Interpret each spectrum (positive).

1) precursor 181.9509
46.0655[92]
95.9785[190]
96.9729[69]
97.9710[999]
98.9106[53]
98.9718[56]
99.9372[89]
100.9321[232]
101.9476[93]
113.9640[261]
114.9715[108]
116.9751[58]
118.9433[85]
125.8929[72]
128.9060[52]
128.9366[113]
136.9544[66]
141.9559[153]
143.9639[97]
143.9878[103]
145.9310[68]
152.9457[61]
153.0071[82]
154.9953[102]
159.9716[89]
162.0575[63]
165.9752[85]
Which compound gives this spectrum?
Reads as inorganic or metal-containing ion. (p = 0.80). RT 0.8 min.

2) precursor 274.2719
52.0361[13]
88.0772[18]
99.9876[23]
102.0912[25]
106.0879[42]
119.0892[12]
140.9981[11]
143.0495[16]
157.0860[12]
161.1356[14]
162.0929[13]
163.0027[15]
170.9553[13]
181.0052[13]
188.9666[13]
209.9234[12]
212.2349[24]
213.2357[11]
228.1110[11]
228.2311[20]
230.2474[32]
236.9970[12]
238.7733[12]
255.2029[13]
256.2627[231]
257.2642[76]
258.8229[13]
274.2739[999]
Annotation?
Tentative composition C16H36NO2+. (p = 0.66). RT 1.9 min.
Peak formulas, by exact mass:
  88.0772 C4H10NO+
  102.0912 C5H12NO+
  106.0879 C4H12NO2+
  212.2349 C14H30N+ (loss of C2H6O2)
  228.2311 C14H30NO+ (loss of C2H6O)
  230.2474 C14H32NO+ (loss of C2H4O)
  256.2627 C16H34NO+ (loss of H2O)
  274.2739 C16H36NO2+ precursor
Candidates, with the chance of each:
  Lauryldiethanolamine, CCCCCCCCCCCCN(CCO)CCO as [M+H]+ (0.09)
  Palmitic acid, CCCCCCCCCCCCCCCC(=O)O as [M+NH4]+ (0.06)
  something else (0.85)

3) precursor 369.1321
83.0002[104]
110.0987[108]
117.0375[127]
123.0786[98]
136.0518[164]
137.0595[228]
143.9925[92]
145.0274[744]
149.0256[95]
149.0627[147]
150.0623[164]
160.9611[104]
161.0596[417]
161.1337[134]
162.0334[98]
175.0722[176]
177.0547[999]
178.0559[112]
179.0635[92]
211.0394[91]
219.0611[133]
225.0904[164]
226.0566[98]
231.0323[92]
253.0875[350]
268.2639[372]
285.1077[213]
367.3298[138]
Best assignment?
Ion C21H21O6+, likely [M+H]+ of C21H20O6; structure open. (p = 0.79). RT 2.2 min.
Peak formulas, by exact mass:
  123.0786 C8H11O+
  137.0595 C8H9O2+
  145.0274 C9H5O2+
  161.0596 C10H9O2+
  177.0547 C10H9O3+
  211.0394 C13H7O3+
  225.0904 C15H13O2+
  253.0875 C16H13O3+
Candidates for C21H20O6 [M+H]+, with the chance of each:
  COc1cc(C=CC(=O)CC(=O)C=Cc2cccc(O)c2OC)ccc1O (0.09)
  COc1ccc(C=CC(=O)CC(=O)C=Cc2cccc(O)c2OC)cc1O (0.05)
  COc1cc(C=CC(=O)CC(=O)C=Cc2ccc(O)c(CO)c2)ccc1O (0.04)
  COc1ccc(C=CC(=O)CC(=O)C=Cc2ccc(O)c(OC)c2)cc1O (0.04)
  something else (0.78)

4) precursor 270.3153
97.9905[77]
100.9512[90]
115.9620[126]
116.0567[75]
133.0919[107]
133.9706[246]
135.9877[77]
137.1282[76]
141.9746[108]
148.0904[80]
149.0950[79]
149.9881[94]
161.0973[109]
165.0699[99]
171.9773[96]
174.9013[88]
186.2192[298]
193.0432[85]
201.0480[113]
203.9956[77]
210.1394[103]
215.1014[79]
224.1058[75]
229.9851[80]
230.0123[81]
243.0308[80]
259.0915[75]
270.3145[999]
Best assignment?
Tentative composition C18H40N+. Some main peaks are unassigned, so the spectrum may be mixed. RT 2.2 min.

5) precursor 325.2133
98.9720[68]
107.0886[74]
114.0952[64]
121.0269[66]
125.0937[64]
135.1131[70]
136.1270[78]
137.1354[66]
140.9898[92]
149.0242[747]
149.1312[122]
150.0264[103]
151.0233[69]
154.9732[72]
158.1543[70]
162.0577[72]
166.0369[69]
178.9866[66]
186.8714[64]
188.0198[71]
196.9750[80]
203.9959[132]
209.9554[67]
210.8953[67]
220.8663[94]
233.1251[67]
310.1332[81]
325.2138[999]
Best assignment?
Composition C20H30NaO2+; not identified further. Another ion of the same compound would help confirm this. RT 2.6 min.

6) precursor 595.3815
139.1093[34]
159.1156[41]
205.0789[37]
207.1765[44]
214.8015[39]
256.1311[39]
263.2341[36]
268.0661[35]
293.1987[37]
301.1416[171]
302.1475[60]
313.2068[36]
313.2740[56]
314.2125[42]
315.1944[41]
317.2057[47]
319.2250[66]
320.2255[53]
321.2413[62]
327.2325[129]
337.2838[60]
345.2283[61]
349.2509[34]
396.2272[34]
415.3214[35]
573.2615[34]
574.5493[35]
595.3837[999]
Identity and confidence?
Tentative composition C31H56NaO9+. Another ion of the same compound would help confirm this. (p = 0.69). RT 2.6 min.
Peak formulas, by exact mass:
  139.1093 C7H16NaO+
  207.1765 C14H23O+
  293.1987 C14H29O6+
  313.2740 C19H37O3+
  317.2057 C18H30NaO3+
  415.3214 C25H44NaO3+
  595.3837 C31H56NaO9+ precursor

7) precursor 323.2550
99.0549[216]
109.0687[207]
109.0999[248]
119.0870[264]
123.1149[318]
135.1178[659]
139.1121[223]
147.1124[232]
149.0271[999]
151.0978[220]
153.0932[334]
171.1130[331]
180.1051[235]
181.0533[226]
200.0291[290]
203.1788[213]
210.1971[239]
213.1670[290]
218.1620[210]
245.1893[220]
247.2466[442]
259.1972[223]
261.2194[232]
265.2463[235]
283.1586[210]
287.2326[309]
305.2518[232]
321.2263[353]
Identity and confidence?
Tentative composition C20H35O3+. A better scan would help confirm this. Some main peaks are unassigned, so the spectrum may be mixed. RT 2.6 min.

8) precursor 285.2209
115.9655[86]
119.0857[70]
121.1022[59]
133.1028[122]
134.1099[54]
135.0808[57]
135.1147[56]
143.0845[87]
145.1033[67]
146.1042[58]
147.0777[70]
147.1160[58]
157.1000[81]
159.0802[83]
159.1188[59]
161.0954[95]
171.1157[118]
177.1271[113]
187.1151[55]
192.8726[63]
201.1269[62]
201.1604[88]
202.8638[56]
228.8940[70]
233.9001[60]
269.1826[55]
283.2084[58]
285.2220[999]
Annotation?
Tentative composition C20H29O+. RT 2.9 min.

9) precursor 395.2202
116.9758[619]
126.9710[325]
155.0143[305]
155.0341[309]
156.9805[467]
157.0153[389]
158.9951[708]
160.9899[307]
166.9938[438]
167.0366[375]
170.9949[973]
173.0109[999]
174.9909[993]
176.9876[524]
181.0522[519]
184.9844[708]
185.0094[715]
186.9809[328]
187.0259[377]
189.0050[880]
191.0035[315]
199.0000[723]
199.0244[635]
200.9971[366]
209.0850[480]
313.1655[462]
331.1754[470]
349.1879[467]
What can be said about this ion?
Reads as metal adduct ion. A better scan would help confirm this. (p = 0.58). RT 3.2 min.

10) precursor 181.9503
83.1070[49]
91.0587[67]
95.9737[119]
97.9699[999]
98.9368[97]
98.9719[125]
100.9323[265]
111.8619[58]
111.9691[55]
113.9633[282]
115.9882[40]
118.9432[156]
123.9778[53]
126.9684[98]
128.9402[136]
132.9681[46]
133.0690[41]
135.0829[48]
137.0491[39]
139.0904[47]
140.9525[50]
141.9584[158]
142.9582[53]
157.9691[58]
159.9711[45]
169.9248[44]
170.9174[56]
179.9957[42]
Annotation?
Reads as inorganic or metal-containing ion. (p = 0.80). RT 4.1 min.

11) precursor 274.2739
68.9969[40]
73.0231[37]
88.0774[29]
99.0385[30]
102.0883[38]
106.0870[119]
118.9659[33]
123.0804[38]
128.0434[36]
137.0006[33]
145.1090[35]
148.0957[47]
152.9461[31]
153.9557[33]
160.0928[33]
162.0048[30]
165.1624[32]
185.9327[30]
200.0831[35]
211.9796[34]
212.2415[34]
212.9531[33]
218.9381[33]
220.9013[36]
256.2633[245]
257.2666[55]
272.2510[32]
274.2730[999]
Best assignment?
Tentative composition C16H36NO2+. RT 6.0 min.

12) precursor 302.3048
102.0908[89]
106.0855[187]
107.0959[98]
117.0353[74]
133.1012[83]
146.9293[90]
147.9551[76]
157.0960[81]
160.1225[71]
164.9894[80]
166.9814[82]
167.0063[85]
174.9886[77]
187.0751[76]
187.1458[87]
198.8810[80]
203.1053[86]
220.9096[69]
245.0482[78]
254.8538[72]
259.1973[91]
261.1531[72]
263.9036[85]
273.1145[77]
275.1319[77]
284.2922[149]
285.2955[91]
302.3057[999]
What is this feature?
Tentative composition C18H40NO2+. RT 6.1 min.

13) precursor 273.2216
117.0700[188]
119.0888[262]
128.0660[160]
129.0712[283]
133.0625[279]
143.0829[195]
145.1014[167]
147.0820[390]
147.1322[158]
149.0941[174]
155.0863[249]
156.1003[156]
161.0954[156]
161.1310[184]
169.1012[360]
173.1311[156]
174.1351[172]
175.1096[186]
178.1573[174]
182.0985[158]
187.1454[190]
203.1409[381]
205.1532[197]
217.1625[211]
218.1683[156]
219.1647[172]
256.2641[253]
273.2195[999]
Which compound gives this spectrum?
Tentative composition C19H29O+. Some main peaks are unassigned, so the spectrum may be mixed. RT 6.9 min.

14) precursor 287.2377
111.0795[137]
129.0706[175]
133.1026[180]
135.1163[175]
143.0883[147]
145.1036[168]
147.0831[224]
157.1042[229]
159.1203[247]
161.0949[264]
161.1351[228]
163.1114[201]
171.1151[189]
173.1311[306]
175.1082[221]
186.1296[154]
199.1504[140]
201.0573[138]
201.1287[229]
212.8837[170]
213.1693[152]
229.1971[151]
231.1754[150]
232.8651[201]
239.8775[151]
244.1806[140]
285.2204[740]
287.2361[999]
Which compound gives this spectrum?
Tentative composition C20H31O+. RT 6.9 min.

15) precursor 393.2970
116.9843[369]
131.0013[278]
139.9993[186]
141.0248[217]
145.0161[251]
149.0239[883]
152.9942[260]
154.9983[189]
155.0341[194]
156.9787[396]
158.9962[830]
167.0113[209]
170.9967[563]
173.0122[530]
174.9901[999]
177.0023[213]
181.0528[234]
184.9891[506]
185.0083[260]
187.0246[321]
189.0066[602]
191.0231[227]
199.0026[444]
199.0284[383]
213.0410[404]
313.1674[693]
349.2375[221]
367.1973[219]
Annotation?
Tentative composition C22H42NaO4+. A better scan would help confirm this. Some main peaks are unassigned, so the spectrum may be mixed. RT 7.1 min.

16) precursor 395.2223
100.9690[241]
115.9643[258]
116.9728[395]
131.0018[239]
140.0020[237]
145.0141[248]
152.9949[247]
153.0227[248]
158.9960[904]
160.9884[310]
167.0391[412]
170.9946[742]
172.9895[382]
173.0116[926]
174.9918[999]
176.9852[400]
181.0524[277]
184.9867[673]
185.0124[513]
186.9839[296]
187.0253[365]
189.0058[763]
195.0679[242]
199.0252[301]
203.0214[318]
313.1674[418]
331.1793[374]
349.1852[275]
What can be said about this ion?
Reads as metal adduct ion. A better scan would help confirm this. (p = 0.57). RT 7.2 min.

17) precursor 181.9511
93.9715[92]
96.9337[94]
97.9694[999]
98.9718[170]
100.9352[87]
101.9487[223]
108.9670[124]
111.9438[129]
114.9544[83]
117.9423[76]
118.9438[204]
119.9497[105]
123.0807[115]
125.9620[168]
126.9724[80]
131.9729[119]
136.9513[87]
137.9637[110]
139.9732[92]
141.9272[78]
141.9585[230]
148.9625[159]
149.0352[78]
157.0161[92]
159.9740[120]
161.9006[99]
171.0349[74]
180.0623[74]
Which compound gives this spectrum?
Reads as inorganic or metal-containing ion. A better scan would help confirm this. (p = 0.78). RT 7.9 min.

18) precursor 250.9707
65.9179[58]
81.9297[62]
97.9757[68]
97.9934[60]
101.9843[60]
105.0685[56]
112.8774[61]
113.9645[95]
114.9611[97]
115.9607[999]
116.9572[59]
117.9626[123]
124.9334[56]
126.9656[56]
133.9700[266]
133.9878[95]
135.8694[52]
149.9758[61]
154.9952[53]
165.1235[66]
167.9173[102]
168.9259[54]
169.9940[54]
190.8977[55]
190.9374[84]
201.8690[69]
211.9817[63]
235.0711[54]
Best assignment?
Tentative formulas, best first: C7H8ClN2O2S2+ (score 0.25, explains 63%). RT 7.9 min.

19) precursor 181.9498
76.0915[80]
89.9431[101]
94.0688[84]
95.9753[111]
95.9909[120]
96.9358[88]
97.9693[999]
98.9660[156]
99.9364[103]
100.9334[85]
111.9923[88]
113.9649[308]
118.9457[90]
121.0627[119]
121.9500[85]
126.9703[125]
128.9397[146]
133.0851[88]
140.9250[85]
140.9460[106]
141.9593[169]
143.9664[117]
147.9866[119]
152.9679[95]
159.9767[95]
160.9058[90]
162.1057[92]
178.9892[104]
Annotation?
Reads as inorganic or metal-containing ion. A better scan would help confirm this. (p = 0.78). RT 8.4 min.

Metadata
Species: Homo sapiens
Acquired on: maXis
Study design: MS/MS data were collected from human stool samples in a time course study.
Sample: material: stool; method: maXis instrument, MS/MS
Dataset: Human Stool Study from Human Stool
